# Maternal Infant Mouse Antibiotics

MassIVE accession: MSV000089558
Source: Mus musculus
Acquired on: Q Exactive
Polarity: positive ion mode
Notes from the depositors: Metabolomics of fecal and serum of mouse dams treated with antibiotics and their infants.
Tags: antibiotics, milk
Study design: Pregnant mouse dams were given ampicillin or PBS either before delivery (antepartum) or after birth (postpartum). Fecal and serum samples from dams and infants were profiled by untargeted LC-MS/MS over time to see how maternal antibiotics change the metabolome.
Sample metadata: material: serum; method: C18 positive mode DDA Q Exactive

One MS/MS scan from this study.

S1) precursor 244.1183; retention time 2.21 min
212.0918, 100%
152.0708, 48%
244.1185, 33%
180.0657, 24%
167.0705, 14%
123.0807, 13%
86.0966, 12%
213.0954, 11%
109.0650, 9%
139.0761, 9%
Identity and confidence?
Ion formula probably C11H18NO5+.
Structure candidates for C11H17NO5 [M+H]+, most likely first: COC(=O)C1(C(=O)OC)N=C(C)OC1C(C)C: 0.11 | none of these: 0.89
Peak formulas, by exact mass: 86.0966 = C5H12N+ | 109.0650 = C7H9O+ | 123.0807 = C8H11O+ | 139.0761 = C8H11O2+ | 152.0708 = C8H10NO2+ (C3H8O3 lost) | 167.0705 = C9H11O3+ (C2H7NO2 lost) | 180.0657 = C9H10NO3+ (C2H8O2 lost) | 212.0918 = C10H14NO4+ (CH4O lost) | 244.1185 = precursor
